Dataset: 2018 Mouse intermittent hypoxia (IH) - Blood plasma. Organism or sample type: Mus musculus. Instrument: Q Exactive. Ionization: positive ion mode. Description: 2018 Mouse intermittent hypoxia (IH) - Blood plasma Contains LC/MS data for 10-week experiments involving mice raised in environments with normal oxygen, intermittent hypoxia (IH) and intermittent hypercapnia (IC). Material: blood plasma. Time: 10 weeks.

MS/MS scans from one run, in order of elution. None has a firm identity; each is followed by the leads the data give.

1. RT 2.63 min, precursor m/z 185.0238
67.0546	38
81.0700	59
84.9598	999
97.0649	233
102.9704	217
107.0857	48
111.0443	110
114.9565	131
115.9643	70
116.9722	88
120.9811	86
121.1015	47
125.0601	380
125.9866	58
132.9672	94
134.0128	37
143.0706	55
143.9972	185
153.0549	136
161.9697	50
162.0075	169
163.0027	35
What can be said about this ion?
Likely inorganic or metal-containing ion. This scan alone may not settle the call. Confidence 0.78.

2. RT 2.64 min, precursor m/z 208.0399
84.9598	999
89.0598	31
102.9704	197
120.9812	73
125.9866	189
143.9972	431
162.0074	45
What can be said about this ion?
Likely calcium adduct ion: CaC7H10N3O2+. Confidence 0.80.

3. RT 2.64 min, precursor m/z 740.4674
76.8834	20
87.0441	203	C4H7O2+
89.0598	999	C4H9O2+
93.9750	24
94.9078	21
103.0392	38
122.8694	22
131.0494	24
131.0709	38
133.0864	418	C6H13O3+
177.1125	88	C8H17O4+
358.1094	22
377.1497	22
542.1210	28
565.6655	24
576.0989	22
Best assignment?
[M+NH4]+ of C32H66O17, probably HO-PEG16-OH, OCCOCCOCCOCCOCCOCCOCCOCCOCCOCCOCCOCCOCCOCCOCCOCCO. Class: Organooxygen compounds. Confidence 0.82.
Chance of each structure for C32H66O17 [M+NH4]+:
  0.82 HO-PEG16-OH, OCCOCCOCCOCCOCCOCCOCCOCCOCCOCCOCCOCCOCCOCCOCCOCCO
  0.18 other

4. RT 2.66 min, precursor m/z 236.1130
57.0339	73	C3H5O+
101.0599	63	C5H9O2+
117.0550	23
137.0962	22
159.0653	999	C7H11O4+ loss of C2H7NO2
160.0686	95
172.9778	75
176.1071	24
176.1435	99
190.1592	23
195.1000	101
204.1387	689
205.1420	90
218.1173	63
218.1543	84
Best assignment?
[M+NH4]+ of C9H14O6, probably triacetin, CC(=O)OCC(COC(C)=O)OC(C)=O. Confidence 0.70.
Chance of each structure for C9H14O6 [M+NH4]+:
  0.70 triacetin, CC(=O)OCC(COC(C)=O)OC(C)=O
  0.10 1,1-diacetyloxypropan-2-yl acetate, CC(=O)OC(C)C(OC(C)=O)OC(C)=O
  0.05 (5-acetyloxy-1,4-dioxan-2-yl)methyl acetate, CC(=O)OCC1COC(OC(C)=O)CO1
  0.15 other

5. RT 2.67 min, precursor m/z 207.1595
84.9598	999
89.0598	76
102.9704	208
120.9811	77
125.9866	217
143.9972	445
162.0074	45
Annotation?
Ion formula probably C10H23O4+. The call may need more than this one scan. Much of the strong signal is not assigned to this ion.

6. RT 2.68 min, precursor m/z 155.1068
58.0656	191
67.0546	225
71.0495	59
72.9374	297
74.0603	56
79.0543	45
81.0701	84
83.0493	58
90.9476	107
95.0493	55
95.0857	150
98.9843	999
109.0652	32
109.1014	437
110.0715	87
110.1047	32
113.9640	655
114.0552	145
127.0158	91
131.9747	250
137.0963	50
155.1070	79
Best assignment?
Likely formula C9H14O2 ([M+H]+, ion C9H15O2+). Much of the strong signal is not assigned to this ion.

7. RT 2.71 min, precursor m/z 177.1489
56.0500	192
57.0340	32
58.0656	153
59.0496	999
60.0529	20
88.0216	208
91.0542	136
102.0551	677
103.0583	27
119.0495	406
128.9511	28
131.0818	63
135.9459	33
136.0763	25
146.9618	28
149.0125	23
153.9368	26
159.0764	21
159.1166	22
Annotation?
Likely formula C9H20O3 ([M+H]+, ion C9H21O3+). Much of the strong signal is not assigned to this ion.

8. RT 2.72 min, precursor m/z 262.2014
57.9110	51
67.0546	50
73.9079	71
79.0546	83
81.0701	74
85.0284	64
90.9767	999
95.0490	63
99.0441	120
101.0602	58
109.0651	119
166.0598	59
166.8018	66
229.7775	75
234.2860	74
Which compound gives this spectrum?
By mass alone: 101.0602 C5H9O2+.

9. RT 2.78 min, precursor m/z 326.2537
57.0340	57	C3H5O+
59.0496	999	C3H7O+
60.0529	30
117.0912	380	C6H13O2+
118.0946	28
175.1332	105	C9H19O3+
309.2274	113	C15H33O6+ loss of NH3
310.2307	23
Which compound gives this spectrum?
[M+NH4]+ of C15H32O6, probably PPG (5), CC(O)COC(C)COC(C)COC(C)COC(C)CO. Class: Organooxygen compounds. Confidence 0.71.
Chance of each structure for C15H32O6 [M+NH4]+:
  0.71 PPG (5), CC(O)COC(C)COC(C)COC(C)COC(C)CO
  0.09 OCCCOCCCOCCCOCCCOCCCO
  0.03 CC(O)COCC(C)OC(C)COCC(C)OC(C)CO
  0.17 other

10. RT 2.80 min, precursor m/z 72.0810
55.0547	680	C4H7+ loss of NH3
56.0499	20
56.0581	30
57.0578	230
72.0810	999	precursor
Best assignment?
Likely formula C4H9N ([M+H]+, ion C4H10N+). Confidence 0.87.

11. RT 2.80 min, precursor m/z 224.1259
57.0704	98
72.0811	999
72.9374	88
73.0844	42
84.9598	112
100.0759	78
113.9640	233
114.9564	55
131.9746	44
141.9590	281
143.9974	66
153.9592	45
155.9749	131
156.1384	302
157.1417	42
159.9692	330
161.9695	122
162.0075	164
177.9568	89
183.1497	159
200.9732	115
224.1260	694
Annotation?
Likely inorganic or metal-containing ion. This scan alone may not settle the call. Confidence 0.78.

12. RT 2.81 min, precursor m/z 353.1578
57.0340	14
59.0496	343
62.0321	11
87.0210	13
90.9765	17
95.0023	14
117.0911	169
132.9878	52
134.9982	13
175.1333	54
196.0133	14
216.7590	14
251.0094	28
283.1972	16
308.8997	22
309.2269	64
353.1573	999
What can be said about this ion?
By mass alone: 117.0911 C6H13O2+, 59.0496 C3H7O+.

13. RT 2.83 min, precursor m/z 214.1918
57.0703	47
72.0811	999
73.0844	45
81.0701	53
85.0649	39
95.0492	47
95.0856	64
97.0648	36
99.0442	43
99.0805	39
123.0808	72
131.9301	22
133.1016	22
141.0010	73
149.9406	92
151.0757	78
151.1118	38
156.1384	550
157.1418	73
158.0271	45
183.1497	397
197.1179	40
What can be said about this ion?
Ranked ion formulas (unconfirmed): C11H24N3O+ 0.39. Precursor loses CH5N to 183.1497. By mass alone: 156.1384 C9H18NO+, 95.0856 C7H11+, 81.0701 C6H9+, 72.0811 C4H10N+.

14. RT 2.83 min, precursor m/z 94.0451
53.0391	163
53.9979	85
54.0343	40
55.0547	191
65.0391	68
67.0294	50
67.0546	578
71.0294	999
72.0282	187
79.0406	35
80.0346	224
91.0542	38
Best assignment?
No annotation.

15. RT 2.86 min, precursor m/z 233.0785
59.0497	24	C3H7O+
71.0494	21	C4H7O+
81.0700	32	C6H9+
88.0215	22
93.0369	27
95.0492	21	C6H7O+
95.0855	102	C7H11+
97.0649	25	C6H9O+
102.0551	136
105.0696	23	C8H9+
121.1013	23	C9H13+
123.0807	81	C8H11O+
132.0660	43
146.0965	28
151.0757	150	C9H11O2+ loss of C2H3NaO2
152.9473	28
170.9579	37
183.1017	27
189.0873	23
210.9510	24
215.1542	36
233.0785	999	precursor
Identity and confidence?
[M+Na]+ of C11H14O4; a weak lead is COc1ccc(CCC(=O)O)cc1OC or something close to it. Confidence 0.53.
Chance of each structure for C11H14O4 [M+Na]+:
  0.11 COc1ccc(CCC(=O)O)cc1OC
  0.89 other

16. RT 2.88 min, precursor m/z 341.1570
54.9684	19
59.0496	44	C3H7O+
70.0680	25
80.9480	48
87.0445	25	C4H7O2+
101.0598	252	C5H9O2+
102.0632	33
108.0238	24
109.1018	24	C8H13+
123.0422	27	C5H8NaO2+
134.0083	25
154.1231	27
196.9679	28
251.8329	32
341.1571	999	precursor
What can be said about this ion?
Ion formula probably C15H26NaO7+. Another ion of the same compound would help confirm this. Confidence 0.58.

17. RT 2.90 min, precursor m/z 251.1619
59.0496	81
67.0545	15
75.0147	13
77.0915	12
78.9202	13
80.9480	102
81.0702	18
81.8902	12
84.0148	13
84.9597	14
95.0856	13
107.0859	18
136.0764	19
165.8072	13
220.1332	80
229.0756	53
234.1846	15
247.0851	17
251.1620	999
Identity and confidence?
By mass alone: 95.0856 C7H11+, 81.0702 C6H9+, 67.0545 C5H7+, 59.0496 C3H7O+.

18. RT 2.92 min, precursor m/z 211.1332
71.0494	244	C4H7O+
80.9481	266
81.0701	222	C6H9+
88.9527	999
91.0543	195	C7H7+
93.0701	186	C7H9+
95.0492	366	C6H7O+
95.0856	186	C7H11+
105.0338	263	C7H5O+
105.0702	336	C8H9+
107.0858	602	C8H11+
113.0600	240	C6H9O2+ loss of C6H10O
133.1016	267	C10H13+ loss of C2H6O3
135.1174	215	C10H15+ loss of C2H4O3
147.1173	280	C11H15+ loss of CH2O2 + H2O
147.9901	505
149.0599	452	C9H9O2+ loss of C3H10O
165.1277	219	C11H17O+ loss of CH2O2
175.1486	220
183.1385	314	C11H19O2+ loss of CO
193.1231	180	C12H17O2+ loss of H2O
211.1332	362	precursor
Identity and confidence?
Likely formula C12H18O3 ([M+H]+, ion C12H19O3+). Confidence 0.85.
Chance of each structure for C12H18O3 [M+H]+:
  0.46 Jasmonic acid, CCC=CCC1C(=O)CCC1CC(=O)O
  0.04 (3,7-dimethyl-8-oxoocta-4,6-dienyl) acetate, CC(=O)OCCC(C)C=CC=C(C)C=O
  0.03 [(2E,5Z,7E)-9-hydroxy-7-methylnona-2,5,7-trienyl] acetate, CC(=O)OCC=CCC=CC(C)=CCO
  0.47 other

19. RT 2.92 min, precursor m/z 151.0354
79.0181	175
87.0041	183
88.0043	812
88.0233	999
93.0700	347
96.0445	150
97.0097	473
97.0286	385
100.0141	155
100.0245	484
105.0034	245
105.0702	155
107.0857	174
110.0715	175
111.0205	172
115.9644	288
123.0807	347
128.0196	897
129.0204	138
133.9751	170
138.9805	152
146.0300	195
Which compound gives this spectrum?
By mass alone: 97.0286 C5H5O2+.

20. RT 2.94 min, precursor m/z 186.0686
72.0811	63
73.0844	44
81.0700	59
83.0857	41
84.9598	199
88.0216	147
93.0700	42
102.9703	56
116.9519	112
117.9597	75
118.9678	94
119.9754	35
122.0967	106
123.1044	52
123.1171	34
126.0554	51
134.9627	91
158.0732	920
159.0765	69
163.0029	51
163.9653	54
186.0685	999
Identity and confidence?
Precursor loses CO to 158.0732. By mass alone: 122.0967 C8H12N+, 81.0700 C6H9+, 72.0811 C4H10N+.

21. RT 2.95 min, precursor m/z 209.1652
57.0704	21	C4H9+
69.0450	147	C3H5N2+
69.0702	8	C5H9+
80.9480	13
81.0700	16	C6H9+
84.9598	142
85.1013	70	C6H13+
85.9632	14
86.9558	15
95.0856	12	C7H11+
102.9704	27
111.0443	9
113.0963	55	C7H13O+ loss of C5H8N2
120.9811	10
125.9865	16
126.9897	10
141.1278	83	C9H17O+ loss of C3H4N2
143.9972	36
145.0004	26
149.0601	8
163.1119	8	C11H15O+ loss of CH6N2
209.1652	999	precursor
Identity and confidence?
[M+H]+ of C12H20N2O; best candidate, uncertain: 1-imidazol-1-ylnonan-3-one, CCCCCCC(=O)CCn1ccnc1. Confidence 0.55.
Chance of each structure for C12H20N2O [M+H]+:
  0.55 1-imidazol-1-ylnonan-3-one, CCCCCCC(=O)CCn1ccnc1
  0.45 other

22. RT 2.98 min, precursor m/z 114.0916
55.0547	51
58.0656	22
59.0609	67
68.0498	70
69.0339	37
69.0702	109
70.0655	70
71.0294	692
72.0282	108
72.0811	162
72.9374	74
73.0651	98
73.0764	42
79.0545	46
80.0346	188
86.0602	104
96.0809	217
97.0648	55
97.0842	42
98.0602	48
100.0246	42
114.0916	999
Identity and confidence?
Likely formula C6H11NO ([M+H]+, ion C6H12NO+).
